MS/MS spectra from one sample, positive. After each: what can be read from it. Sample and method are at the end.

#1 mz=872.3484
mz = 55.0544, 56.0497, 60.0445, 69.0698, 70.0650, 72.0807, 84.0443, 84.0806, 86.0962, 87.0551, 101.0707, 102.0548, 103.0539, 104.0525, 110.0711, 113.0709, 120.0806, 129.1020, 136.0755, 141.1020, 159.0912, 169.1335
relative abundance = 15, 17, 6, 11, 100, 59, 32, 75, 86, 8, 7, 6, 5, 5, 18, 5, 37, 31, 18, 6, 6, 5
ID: By mass alone: 169.1335 C9H17N2O+, 159.0912 C10H11N2+, 141.1020 C7H13N2O+, 136.0755 C8H10NO+, 129.1020 C6H13N2O+, 120.0806 C8H10N+, 113.0709 C5H9N2O+, 110.0711 C5H8N3+, 103.0539 C8H7+, 102.0548 C4H8NO2+, 101.0707 C4H9N2O+, 87.0551 C3H7N2O+, 86.0962 C5H12N+, 84.0806 C5H10N+, 84.0443 C4H6NO+, 72.0807 C4H10N+, 70.0650 C4H8N+, 69.0698 C5H9+, 60.0445 C2H6NO+, 56.0497 C3H6N+, 55.0544 C4H7+. RT = 295 s

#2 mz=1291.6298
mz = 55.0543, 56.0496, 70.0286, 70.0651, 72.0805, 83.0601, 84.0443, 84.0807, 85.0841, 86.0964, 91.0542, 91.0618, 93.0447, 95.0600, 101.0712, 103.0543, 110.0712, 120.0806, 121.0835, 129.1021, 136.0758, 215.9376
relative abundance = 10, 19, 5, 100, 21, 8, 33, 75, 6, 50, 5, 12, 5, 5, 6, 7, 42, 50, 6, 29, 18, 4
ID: By mass alone: 136.0758 C8H10NO+, 129.1021 C6H13N2O+, 120.0806 C8H10N+, 110.0712 C5H8N3+, 103.0543 C8H7+, 101.0712 C4H9N2O+, 91.0542 C7H7+, 86.0964 C5H12N+, 84.0807 C5H10N+, 84.0443 C4H6NO+, 83.0601 C4H7N2+, 72.0805 C4H10N+, 70.0651 C4H8N+, 56.0496 C3H6N+, 55.0543 C4H7+. RT = 296 s

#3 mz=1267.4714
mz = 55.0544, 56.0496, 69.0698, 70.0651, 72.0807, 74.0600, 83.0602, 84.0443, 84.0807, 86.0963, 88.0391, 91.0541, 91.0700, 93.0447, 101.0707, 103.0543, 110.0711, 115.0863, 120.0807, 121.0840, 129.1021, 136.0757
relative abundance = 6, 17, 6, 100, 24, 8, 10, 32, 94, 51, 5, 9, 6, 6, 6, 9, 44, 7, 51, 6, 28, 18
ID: By mass alone: 136.0757 C8H10NO+, 129.1021 C6H13N2O+, 120.0807 C8H10N+, 115.0863 C5H11N2O+, 110.0711 C5H8N3+, 103.0543 C8H7+, 101.0707 C4H9N2O+, 93.0447 C5H5N2+, 91.0541 C7H7+, 86.0963 C5H12N+, 84.0807 C5H10N+, 84.0443 C4H6NO+, 83.0602 C4H7N2+, 74.0600 C3H8NO+, 72.0807 C4H10N+, 70.0651 C4H8N+, 69.0698 C5H9+, 56.0496 C3H6N+, 55.0544 C4H7+. RT = 296 s

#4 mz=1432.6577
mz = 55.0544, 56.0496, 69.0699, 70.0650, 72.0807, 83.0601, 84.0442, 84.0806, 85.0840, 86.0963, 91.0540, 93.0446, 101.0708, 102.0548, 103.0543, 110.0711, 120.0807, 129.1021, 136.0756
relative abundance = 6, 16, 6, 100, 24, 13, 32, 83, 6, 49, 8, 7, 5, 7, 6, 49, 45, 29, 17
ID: By mass alone: 136.0756 C8H10NO+, 129.1021 C6H13N2O+, 120.0807 C8H10N+, 110.0711 C5H8N3+, 103.0543 C8H7+, 102.0548 C4H8NO2+, 101.0708 C4H9N2O+, 93.0446 C5H5N2+, 91.0540 C7H7+, 86.0963 C5H12N+, 84.0806 C5H10N+, 84.0442 C4H6NO+, 83.0601 C4H7N2+, 72.0807 C4H10N+, 70.0650 C4H8N+, 69.0699 C5H9+, 56.0496 C3H6N+, 55.0544 C4H7+. RT = 296 s

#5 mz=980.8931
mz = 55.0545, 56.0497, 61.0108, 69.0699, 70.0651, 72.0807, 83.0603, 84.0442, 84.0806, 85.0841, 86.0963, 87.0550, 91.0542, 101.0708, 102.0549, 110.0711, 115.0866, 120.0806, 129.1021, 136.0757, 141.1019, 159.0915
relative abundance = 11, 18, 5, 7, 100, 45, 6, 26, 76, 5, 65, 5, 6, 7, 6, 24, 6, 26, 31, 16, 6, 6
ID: By mass alone: 159.0915 C10H11N2+, 141.1019 C7H13N2O+, 136.0757 C8H10NO+, 129.1021 C6H13N2O+, 120.0806 C8H10N+, 115.0866 C5H11N2O+, 110.0711 C5H8N3+, 102.0549 C4H8NO2+, 101.0708 C4H9N2O+, 91.0542 C7H7+, 87.0550 C3H7N2O+, 86.0963 C5H12N+, 84.0806 C5H10N+, 84.0442 C4H6NO+, 83.0603 C4H7N2+, 72.0807 C4H10N+, 70.0651 C4H8N+, 69.0699 C5H9+, 56.0497 C3H6N+, 55.0545 C4H7+. RT = 296 s

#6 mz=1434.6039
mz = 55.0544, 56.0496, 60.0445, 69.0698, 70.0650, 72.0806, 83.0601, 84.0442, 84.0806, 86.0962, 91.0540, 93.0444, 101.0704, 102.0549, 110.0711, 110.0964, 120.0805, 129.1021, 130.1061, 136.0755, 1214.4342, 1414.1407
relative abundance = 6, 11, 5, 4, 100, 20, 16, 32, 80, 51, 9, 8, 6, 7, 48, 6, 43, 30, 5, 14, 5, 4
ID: By mass alone: 136.0755 C8H10NO+, 129.1021 C6H13N2O+, 120.0805 C8H10N+, 110.0964 C7H12N+, 110.0711 C5H8N3+, 102.0549 C4H8NO2+, 101.0704 C4H9N2O+, 93.0444 C5H5N2+, 91.0540 C7H7+, 86.0962 C5H12N+, 84.0806 C5H10N+, 84.0442 C4H6NO+, 83.0601 C4H7N2+, 72.0806 C4H10N+, 70.0650 C4H8N+, 56.0496 C3H6N+, 55.0544 C4H7+. RT = 296 s

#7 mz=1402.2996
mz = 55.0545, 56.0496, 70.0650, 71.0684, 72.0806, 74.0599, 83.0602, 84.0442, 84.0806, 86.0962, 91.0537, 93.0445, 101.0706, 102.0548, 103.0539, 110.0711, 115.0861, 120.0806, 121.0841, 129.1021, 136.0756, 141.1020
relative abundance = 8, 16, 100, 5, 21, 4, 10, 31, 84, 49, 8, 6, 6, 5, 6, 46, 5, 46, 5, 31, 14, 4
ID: By mass alone: 136.0756 C8H10NO+, 129.1021 C6H13N2O+, 120.0806 C8H10N+, 110.0711 C5H8N3+, 103.0539 C8H7+, 101.0706 C4H9N2O+, 93.0445 C5H5N2+, 91.0537 C7H7+, 86.0962 C5H12N+, 84.0806 C5H10N+, 84.0442 C4H6NO+, 83.0602 C4H7N2+, 72.0806 C4H10N+, 70.0650 C4H8N+, 56.0496 C3H6N+, 55.0545 C4H7+. RT = 296 s

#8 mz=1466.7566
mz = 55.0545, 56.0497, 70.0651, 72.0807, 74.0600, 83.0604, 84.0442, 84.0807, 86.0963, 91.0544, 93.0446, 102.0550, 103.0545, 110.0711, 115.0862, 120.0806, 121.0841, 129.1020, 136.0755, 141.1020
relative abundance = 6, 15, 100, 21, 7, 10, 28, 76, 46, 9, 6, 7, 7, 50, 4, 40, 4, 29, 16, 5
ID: By mass alone: 141.1020 C7H13N2O+, 136.0755 C8H10NO+, 129.1020 C6H13N2O+, 120.0806 C8H10N+, 110.0711 C5H8N3+, 103.0545 C8H7+, 102.0550 C4H8NO2+, 93.0446 C5H5N2+, 91.0544 C7H7+, 86.0963 C5H12N+, 84.0807 C5H10N+, 84.0442 C4H6NO+, 83.0604 C4H7N2+, 74.0600 C3H8NO+, 72.0807 C4H10N+, 70.0651 C4H8N+, 56.0497 C3H6N+, 55.0545 C4H7+. RT = 297 s

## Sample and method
Source: Mus musculus
MS platform: Q Exactive
Sample metadata: extract: 70% methanol; material: kidney; genotype: Baat knockout
Dataset: BAAT knockout mouse metabolome
